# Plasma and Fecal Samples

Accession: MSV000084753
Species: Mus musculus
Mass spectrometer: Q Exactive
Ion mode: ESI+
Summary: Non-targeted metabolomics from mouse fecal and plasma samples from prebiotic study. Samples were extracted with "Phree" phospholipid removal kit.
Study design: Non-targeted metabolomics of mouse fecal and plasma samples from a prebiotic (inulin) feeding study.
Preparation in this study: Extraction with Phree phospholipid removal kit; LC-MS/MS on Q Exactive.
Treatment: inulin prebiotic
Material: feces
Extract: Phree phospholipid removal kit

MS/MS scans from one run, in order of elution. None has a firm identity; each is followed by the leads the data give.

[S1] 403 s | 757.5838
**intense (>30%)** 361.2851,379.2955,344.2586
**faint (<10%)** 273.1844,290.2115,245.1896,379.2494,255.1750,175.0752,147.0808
Best ion formula, uncertain: C44H77N4O6+.
Annotated peaks: 175.0752 C11H11O2+; 245.1896 C17H25O+; 255.1750 C18H23O+; 290.2115 C18H28NO2+; 344.2586 C22H34NO2+; 361.2851 C22H37N2O2+; 379.2955 C22H39N2O3+

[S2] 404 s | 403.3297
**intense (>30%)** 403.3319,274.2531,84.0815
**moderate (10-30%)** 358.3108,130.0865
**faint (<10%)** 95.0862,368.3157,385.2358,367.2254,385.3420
By mass alone: 130.0865 C6H12NO2+, 84.0815 C5H10N+.

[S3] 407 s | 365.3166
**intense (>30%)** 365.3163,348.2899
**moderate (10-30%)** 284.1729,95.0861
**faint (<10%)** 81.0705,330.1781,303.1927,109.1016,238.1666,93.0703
A weak lead: FA 18:3;O amide of putrescine, C22H40N2O2, [M+H]+.
Annotated peaks: 81.0705 C6H9+; 93.0703 C7H9+; 95.0861 C7H11+; 109.1016 C8H13+; 348.2899 C22H38NO2+ (loss of NH3); 365.3163 precursor

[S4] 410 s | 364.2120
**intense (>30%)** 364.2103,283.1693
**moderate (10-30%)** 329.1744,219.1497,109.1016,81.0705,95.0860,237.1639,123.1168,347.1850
Neutral losses: NH3 to 347.1850, H2O + NH3 to 329.1744. By mass alone: 123.1168 C9H15+, 109.1016 C8H13+, 95.0860 C7H11+, 81.0705 C6H9+.

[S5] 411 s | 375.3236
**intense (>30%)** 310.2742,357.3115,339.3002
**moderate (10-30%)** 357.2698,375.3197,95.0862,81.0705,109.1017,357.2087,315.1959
C20H43N2O4+; most likely C20H42N2O4 as [M+H]+. No structure assigned.
Annotated peaks: 81.0705 C6H9+; 95.0862 C7H11+; 109.1017 C8H13+; 310.2742 C19H36NO2+ (loss of CH7NO2); 339.3002 C20H39N2O2+ (loss of 2 H2O); 357.3115 C20H41N2O3+ (loss of H2O); 375.3197 precursor

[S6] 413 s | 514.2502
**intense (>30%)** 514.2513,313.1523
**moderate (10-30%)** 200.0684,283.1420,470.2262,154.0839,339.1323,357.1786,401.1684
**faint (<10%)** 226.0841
No annotation.

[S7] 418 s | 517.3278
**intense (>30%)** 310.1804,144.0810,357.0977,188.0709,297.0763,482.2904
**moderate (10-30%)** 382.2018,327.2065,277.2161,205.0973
C29H45N2O6+; most likely C29H44N2O6 as [M+H]+. No structure assigned. Class: Carboxylic acids and derivatives. This scan alone may not settle the call.
Annotated peaks: 144.0810 C10H10N+; 188.0709 C11H10NO2+; 205.0973 C11H13N2O2+; 277.2161 C18H29O2+; 310.1804 C20H24NO2+; 327.2065 C20H27N2O2+; 482.2904 C29H40NO5+ (loss of H2O + NH3)

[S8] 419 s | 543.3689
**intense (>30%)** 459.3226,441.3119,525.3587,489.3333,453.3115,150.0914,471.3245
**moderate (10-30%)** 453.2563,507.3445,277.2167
Neutral losses: H2O to 525.3587. By mass alone: 150.0914 C9H12NO+.

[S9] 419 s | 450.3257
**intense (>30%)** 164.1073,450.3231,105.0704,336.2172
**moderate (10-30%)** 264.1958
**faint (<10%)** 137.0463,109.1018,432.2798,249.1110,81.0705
By mass alone: 164.1073 C10H14NO+, 109.1018 C8H13+, 105.0704 C8H9+, 81.0705 C6H9+.

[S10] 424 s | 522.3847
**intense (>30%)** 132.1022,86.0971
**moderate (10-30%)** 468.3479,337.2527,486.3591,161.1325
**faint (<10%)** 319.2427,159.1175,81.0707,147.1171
By mass alone: 161.1325 C12H17+, 159.1175 C12H15+, 147.1171 C11H15+, 132.1022 C6H14NO2+, 86.0971 C5H12N+, 81.0707 C6H9+.

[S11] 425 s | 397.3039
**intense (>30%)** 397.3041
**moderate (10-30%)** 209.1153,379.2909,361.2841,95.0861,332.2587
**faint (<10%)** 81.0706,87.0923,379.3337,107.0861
C20H42N2NaO4+; most likely C20H42N2O4 as [M+Na]+. No structure assigned. This ion alone may not settle the call.
Annotated peaks: 81.0706 C6H9+; 87.0923 C4H11N2+; 95.0861 C7H11+; 107.0861 C8H11+; 209.1153 C10H18NaO3+; 397.3041 precursor

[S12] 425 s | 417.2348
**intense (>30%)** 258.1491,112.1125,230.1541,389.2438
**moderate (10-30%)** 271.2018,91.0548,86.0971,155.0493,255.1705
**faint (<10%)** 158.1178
Tentative formulas, best first: C18H33N4O7+ (85% of fragment height). By mass alone: 158.1178 C8H16NO2+, 112.1125 C7H14N+, 91.0548 C7H7+, 86.0971 C5H12N+.

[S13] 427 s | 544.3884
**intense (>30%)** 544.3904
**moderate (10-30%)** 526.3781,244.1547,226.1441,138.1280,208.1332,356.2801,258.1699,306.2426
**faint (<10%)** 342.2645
Neutral losses: H2O to 526.3781. By mass alone: 138.1280 C9H16N+.

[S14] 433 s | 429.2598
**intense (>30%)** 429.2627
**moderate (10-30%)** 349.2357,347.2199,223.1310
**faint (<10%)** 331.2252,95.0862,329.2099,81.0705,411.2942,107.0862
Best ion formula, uncertain: C24H38NaO5+.
Annotated peaks: 81.0705 C6H9+; 95.0862 C7H11+; 107.0862 C8H11+; 223.1310 C11H20NaO3+; 329.2099 C19H30NaO3+; 331.2252 C19H32NaO3+ (loss of C5H6O2); 347.2199 C19H32NaO4+ (loss of C5H6O); 349.2357 C19H34NaO4+ (loss of C5H4O); 429.2627 precursor
Possible structures for C24H38O5 [M+Na]+ (probability): 0.06 3-Dehydrocholic acid, CC(CCC(=O)O)C1CCC2C3C(O)CC4CC(=O)CCC4(C)C3CC(O)C12C; 0.04 3alpha,6beta,7beta-Trihydroxy-5beta-chol-22-en-24-oic Acid, CC(C=CC(=O)O)C1CCC2C3C(O)C(O)C4CC(O)CCC4(C)C3CCC12C; 0.90 not listed

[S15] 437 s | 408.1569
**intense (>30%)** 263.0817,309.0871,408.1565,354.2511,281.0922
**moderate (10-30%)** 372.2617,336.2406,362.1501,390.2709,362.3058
No annotation.

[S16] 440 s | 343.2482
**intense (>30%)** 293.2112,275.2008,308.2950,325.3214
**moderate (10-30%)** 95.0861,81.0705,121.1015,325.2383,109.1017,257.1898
C19H35O5+; most likely C19H34O5 as [M+H]+. No structure assigned.
Annotated peaks: 81.0705 C6H9+; 95.0861 C7H11+; 109.1017 C8H13+; 121.1015 C9H13+; 257.1898 C18H25O+ (loss of CH10O4); 275.2008 C18H27O2+ (loss of CH8O3); 293.2112 C18H29O3+ (loss of CH6O2); 325.2383 C19H33O4+ (loss of H2O)
Possible structures for C19H34O5 [M+H]+ (probability): 0.09 13-Hydroxy-9-methoxy-10-oxo-11-octadecenoic acid, CCCCCC(O)C=CC(=O)C(CCCCCCCC(=O)O)OC; 0.91 not listed

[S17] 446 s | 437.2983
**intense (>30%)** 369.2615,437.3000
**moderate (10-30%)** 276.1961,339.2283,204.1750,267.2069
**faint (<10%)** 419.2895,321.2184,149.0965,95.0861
By mass alone: 149.0965 C10H13O+.

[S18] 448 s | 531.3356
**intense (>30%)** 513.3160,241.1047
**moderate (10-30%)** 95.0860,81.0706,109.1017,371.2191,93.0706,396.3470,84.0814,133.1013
By mass alone: 133.1013 C10H13+, 109.1017 C8H13+, 95.0860 C7H11+, 93.0706 C7H9+, 84.0814 C5H10N+, 81.0706 C6H9+.

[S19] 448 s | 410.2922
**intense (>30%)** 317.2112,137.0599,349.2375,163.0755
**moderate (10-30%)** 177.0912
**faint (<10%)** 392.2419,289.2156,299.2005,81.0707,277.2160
Tentative formulas, best first: C23H40NO5+ (93% of fragment height).

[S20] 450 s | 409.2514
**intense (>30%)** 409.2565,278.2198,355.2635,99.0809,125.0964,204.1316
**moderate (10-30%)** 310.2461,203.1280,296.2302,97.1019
By mass alone: 125.0964 C8H13O+, 99.0809 C6H11O+, 97.1019 C7H13+.

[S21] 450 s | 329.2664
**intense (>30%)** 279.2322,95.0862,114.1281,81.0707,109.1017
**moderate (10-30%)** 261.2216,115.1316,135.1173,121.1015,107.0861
By mass alone: 121.1015 C9H13+, 114.1281 C7H16N+, 109.1017 C8H13+, 107.0861 C8H11+, 95.0862 C7H11+, 81.0707 C6H9+.

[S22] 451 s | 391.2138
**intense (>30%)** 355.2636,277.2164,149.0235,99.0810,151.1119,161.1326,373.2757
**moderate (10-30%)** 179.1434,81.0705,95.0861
By mass alone: 161.1326 C12H17+, 151.1119 C10H15O+, 99.0810 C6H11O+, 95.0861 C7H11+, 81.0705 C6H9+.

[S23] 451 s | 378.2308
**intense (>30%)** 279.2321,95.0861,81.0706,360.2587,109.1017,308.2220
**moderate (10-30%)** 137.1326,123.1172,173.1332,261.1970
Best ion formula, uncertain: C18H36NO5S+.
Annotated peaks: 81.0706 C6H9+; 95.0861 C7H11+; 109.1017 C8H13+; 123.1172 C9H15+; 137.1326 C10H17+; 173.1332 C13H17+; 279.2321 C18H31O2+ (loss of H5NO3S); 308.2220 C18H30NO3+ (loss of H6O2S)

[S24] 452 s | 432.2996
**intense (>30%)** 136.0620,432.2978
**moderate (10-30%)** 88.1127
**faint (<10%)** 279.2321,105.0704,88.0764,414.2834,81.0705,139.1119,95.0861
C23H38N5O3+; most likely C23H37N5O3 as [M+H]+. No structure assigned.
Annotated peaks: 88.1127 C5H14N+; 136.0620 C5H6N5+; 432.2978 precursor
Possible structures for C23H37N5O3 [M+H]+ (probability): 0.06 10-(6-aminopurin-9-yl)-8-oxooctadecanoic acid, CCCCCCCCC(CC(=O)CCCCCCC(=O)O)n1cnc2c(N)ncnc21; 0.06 O=C(O)CCCCCCCCCCCCCCCCC(=O)Nc1ncnc2nc[nH]c12 (in silico); 0.03 9-(6-aminopurin-9-yl)-8-oxooctadecanoic acid, CCCCCCCCCC(C(=O)CCCCCCC(=O)O)n1cnc2c(N)ncnc21; 0.85 not listed

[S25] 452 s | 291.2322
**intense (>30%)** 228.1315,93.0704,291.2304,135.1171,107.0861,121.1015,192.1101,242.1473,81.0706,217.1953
By mass alone: 135.1171 C10H15+, 121.1015 C9H13+, 107.0861 C8H11+, 93.0704 C7H9+, 81.0706 C6H9+.

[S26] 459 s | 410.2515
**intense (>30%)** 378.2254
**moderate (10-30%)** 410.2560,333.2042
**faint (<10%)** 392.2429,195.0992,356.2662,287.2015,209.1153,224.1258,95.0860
Tentative formulas, best first: C20H37NNaO6+ (88% of fragment height). Neutral losses: CH4O to 378.2254.

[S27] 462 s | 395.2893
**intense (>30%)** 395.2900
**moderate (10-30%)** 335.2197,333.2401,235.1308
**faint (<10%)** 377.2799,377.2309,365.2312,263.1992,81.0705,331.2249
Best ion formula, uncertain: C20H40N2NaO4+. This ion alone may not settle the call.
Annotated peaks: 81.0705 C6H9+; 235.1308 C12H20NaO3+; 263.1992 C15H28NaO2+; 333.2401 C19H34NaO3+ (loss of CH6N2O); 335.2197 C18H32NaO4+ (loss of C2H8N2); 377.2799 C20H38N2NaO3+ (loss of H2O); 395.2900 precursor

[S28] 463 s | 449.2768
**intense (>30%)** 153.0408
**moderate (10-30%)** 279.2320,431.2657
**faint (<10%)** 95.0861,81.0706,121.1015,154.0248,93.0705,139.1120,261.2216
Tentative formulas, best first: C23H37N4O5+ (97% of fragment height). Neutral losses: H2O to 431.2657. By mass alone: 95.0861 C7H11+, 81.0706 C6H9+.

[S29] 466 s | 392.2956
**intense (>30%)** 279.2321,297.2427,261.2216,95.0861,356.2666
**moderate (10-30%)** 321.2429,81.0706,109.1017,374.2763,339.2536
By mass alone: 109.1017 C8H13+, 95.0861 C7H11+, 81.0706 C6H9+.

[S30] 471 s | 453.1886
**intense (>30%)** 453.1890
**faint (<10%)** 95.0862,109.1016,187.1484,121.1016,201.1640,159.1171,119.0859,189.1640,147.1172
Tentative formulas, best first: C19H34O10P+ (95% of fragment height); C24H30NaO7+ (95% of fragment height); C21H29N2O9+ (95% of fragment height). The first would be C19H33O10P as [M+H]+. If C19H34O10P+: peaks explained: 201.1640 C15H21+, 189.1640 C14H21+, 187.1484 C14H19+, 159.1171 C12H15+, 147.1172 C11H15+, 121.1016 C9H13+, 119.0859 C9H11+, 109.1016 C8H13+, 95.0862 C7H11+.

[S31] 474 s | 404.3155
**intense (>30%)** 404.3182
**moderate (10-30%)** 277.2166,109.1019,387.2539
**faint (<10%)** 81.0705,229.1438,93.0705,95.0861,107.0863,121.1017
Best ion formula, uncertain: C25H42NO3+.
Annotated peaks: 81.0705 C6H9+; 93.0705 C7H9+; 95.0861 C7H11+; 107.0863 C8H11+; 109.1019 C8H13+; 121.1017 C9H13+; 277.2166 C18H29O2+; 404.3182 precursor

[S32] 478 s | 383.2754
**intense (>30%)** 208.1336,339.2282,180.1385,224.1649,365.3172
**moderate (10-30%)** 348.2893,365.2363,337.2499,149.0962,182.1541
No annotation.

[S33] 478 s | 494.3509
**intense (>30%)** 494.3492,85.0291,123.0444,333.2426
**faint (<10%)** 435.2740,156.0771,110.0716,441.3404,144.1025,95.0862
By mass alone: 156.0771 C6H10N3O2+, 144.1025 C7H14NO2+, 123.0444 C7H7O2+, 110.0716 C5H8N3+, 95.0862 C7H11+, 85.0291 C4H5O2+.

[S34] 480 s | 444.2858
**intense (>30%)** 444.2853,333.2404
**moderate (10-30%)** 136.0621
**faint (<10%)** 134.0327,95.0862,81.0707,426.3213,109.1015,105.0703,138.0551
By mass alone: 136.0621 C5H6N5+, 109.1015 C8H13+, 105.0703 C8H9+, 95.0862 C7H11+, 81.0707 C6H9+.
